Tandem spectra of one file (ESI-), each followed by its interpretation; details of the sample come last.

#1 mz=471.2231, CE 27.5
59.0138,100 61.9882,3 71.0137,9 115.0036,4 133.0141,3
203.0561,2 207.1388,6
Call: Low-mass fragments fit 71.0137 C3H3O2-, 59.0138 C2H3O2-.

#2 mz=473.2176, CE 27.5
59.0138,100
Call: Low-mass fragments fit 59.0138 C2H3O2-. Ranked ion formulas (unconfirmed): C26H33O8- 0.88. If right, neutral C26H34O8, [M-H]-.

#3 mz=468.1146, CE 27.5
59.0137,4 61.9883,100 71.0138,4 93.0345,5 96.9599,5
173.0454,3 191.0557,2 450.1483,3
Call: Low-mass fragments fit 93.0345 C6H5O-.

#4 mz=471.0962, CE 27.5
79.9574,3 96.9601,100[HO4S-] 471.0961,26[C20H23O11S- (precursor)]
Call: C20H23O11S-; most likely C20H24O11S as [M-H]-. No structure assigned. (p = 0.71).

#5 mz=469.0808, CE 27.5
79.9573,5 96.9601,100[HO4S-] 439.0699,5 469.0804,35[C20H21O11S- (precursor)]
Call: Ion formula probably C20H21O11S-. (p = 0.62).

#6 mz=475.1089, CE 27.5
71.0138,14[C3H3O2-] 72.9930,2 89.0243,3 115.0036,35[C4H3O4-] 133.0143,100[C4H5O5-]
134.0177,2 135.0452,17[C8H7O2-] 179.0348,17[C9H7O4-] 295.0462,3 415.1446,2
Call: Ion formula probably C19H23O14-. (p = 0.66).

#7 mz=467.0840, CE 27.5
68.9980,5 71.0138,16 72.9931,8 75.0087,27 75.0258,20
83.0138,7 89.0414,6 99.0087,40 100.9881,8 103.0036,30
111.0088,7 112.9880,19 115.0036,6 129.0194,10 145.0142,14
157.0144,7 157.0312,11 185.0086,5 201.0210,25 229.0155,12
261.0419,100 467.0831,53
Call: Low-mass fragments fit 115.0036 C4H3O4-, 111.0088 C5H3O3-, 103.0036 C3H3O4-, 99.0087 C4H3O3-, 83.0138 C4H3O2-, 75.0087 C2H3O3-, 72.9931 C2HO3-, 71.0138 C3H3O2-.

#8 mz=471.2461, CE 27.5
59.0137,52[C2H3O2-] 61.9882,10 71.0138,21[C3H3O2-] 73.0295,9[C3H5O2-] 87.0564,42[C3H7N2O-]
96.0089,9[C4H2NO2-] 98.0247,27[C4H4NO2-] 101.0244,12[C4H5O3-] 115.0037,6[C4H3O4-] 129.0670,33[C5H9N2O2-]
130.0873,42[C6H12NO2-] 138.0925,22[C8H12NO-] 166.0872,14[C9H12NO2-] 225.1612,8[C12H21N2O2-] 235.1810,8
261.1602,10 279.1714,8[C15H23N2O3-] 323.1608,100 324.1634,7 453.2351,71
454.2373,7 471.2472,16[C21H35N4O8- (precursor)]
Call: Ion formula probably C21H35N4O8-. (p = 0.81).

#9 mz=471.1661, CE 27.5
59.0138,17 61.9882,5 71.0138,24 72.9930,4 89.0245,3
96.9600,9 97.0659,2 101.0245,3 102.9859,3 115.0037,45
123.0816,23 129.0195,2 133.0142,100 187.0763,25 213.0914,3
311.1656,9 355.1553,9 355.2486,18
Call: Low-mass fragments fit 123.0816 C8H11O-, 115.0037 C4H3O4-, 71.0138 C3H3O2-, 59.0138 C2H3O2-.

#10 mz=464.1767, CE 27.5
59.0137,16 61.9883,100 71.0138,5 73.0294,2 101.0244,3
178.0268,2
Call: Ranked ion formulas (unconfirmed): C19H30NO12- 0.78. Assuming C19H30NO12-: fragment formulas: 71.0138 C3H3O2-, 59.0137 C2H3O2-.

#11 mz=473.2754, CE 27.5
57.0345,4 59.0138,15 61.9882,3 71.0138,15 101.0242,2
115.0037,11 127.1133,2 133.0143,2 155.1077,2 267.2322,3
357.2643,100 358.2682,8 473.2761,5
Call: Ion formula probably C24H41O9-. The call may need more than this one scan.

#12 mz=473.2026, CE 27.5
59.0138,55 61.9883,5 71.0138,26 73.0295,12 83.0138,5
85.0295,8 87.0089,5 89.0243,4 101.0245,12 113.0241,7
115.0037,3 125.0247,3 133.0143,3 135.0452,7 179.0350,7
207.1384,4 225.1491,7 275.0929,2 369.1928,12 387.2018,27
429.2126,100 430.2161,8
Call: C22H33O11-; most likely C22H34O11 as [M-H]-. No structure assigned.

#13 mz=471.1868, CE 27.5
57.0344,4[C3H5O-] 59.0138,16[C2H3O2-] 71.0138,12[C3H3O2-] 73.0293,4[C3H5O2-] 80.9651,20
81.0344,4[C5H5O-] 83.0503,5[C5H7O-] 95.0502,5[C6H7O-] 96.9602,5 101.0243,7[C4H5O3-]
115.0036,6[C4H3O4-] 123.0453,4[C7H7O2-] 125.0244,16[C6H5O3-] 133.0145,9[C4H5O5-] 161.0970,29[C11H13O-]
164.0841,5 164.9860,4 179.1076,100[C11H15O2-] 180.1107,4 187.0242,10
225.0069,7 281.1030,4[C14H17O6-]
Call: Ion formula probably C22H31O11-. (p = 0.77).

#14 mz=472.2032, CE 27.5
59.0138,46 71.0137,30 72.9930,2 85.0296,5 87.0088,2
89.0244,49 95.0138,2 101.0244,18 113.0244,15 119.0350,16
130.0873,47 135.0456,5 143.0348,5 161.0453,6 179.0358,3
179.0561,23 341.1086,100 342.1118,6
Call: Low-mass fragments fit 130.0873 C6H12NO2-, 113.0244 C5H5O3-, 101.0244 C4H5O3-, 89.0244 C3H5O3-, 71.0137 C3H3O2-, 59.0138 C2H3O2-. Often a marker: 113.0244 (hexuronic acid or hexose fragment), 89.0244 (lactate); isomers are possible. Ranked ion formulas (unconfirmed): C22H36NO6P2- 0.31.

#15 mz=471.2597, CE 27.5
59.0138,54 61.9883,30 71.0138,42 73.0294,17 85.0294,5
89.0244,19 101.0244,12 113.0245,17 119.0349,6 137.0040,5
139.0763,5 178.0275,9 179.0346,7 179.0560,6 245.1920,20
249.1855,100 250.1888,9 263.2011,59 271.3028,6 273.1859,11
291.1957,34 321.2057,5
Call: Ion formula probably C24H39O9-.

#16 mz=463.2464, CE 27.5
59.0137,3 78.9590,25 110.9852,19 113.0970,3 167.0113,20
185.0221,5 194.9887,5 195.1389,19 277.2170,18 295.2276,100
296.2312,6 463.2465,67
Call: C22H40O8P-; most likely C22H41O8P as [M-H]-. No structure assigned.

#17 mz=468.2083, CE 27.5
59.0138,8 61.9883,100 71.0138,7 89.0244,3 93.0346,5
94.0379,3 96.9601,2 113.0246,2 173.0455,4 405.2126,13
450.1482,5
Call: Low-mass fragments fit 93.0346 C6H5O-, 71.0138 C3H3O2-, 59.0138 C2H3O2-.

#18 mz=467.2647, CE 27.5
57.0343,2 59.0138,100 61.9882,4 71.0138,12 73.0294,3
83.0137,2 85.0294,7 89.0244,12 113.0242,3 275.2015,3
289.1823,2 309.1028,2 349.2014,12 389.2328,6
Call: Low-mass fragments fit 89.0244 C3H5O3-, 85.0294 C4H5O2-, 71.0138 C3H3O2-, 59.0138 C2H3O2-.

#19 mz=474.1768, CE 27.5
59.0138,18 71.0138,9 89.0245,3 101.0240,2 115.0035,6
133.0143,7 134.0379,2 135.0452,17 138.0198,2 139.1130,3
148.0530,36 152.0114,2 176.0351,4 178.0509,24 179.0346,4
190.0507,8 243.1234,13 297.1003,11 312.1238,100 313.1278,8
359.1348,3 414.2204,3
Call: C24H28NO9-; most likely C24H29NO9 as [M-H]-. No structure assigned.

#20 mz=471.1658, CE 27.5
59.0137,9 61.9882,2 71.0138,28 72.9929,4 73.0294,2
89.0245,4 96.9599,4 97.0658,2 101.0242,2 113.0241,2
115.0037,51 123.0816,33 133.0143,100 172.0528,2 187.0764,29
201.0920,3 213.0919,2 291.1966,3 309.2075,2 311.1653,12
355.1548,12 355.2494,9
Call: Low-mass fragments fit 123.0816 C8H11O-, 115.0037 C4H3O4-, 71.0138 C3H3O2-, 59.0137 C2H3O2-. Ranked ion formulas (unconfirmed): C17H31N2O11S- 0.11.

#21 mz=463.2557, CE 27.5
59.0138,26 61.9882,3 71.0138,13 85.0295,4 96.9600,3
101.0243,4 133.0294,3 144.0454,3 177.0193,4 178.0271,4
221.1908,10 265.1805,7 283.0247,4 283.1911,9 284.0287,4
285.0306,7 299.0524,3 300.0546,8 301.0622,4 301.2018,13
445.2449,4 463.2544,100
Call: The ion is C22H39O10-.

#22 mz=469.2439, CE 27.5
59.0138,26[C2H3O2-] 61.9883,5 71.0138,42[C3H3O2-] 73.0295,17[C3H5O2-] 96.9601,7
97.0657,10[C6H9O-] 99.0817,7[C6H11O-] 101.0244,11[C4H5O3-] 115.0037,19[C4H3O4-] 122.0613,5
133.0145,9[C4H5O5-] 139.1125,10[C9H15O-] 151.1128,9[C10H15O-] 152.0719,7 169.1232,11[C10H17O2-]
198.1262,5 247.1701,6[C16H23O2-] 265.1807,4[C16H25O3-] 309.2433,24 353.2330,100
354.2372,11 427.2327,6
Call: C24H37O9-; most likely C24H38O9 as [M-H]-. No structure assigned. (p = 0.75).

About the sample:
Study organism: Solanum nigrum
Mass spectrometer: Q Exactive
Project: Reference metabolome of Solanum nigrum, several tissues, redundant spectra removed
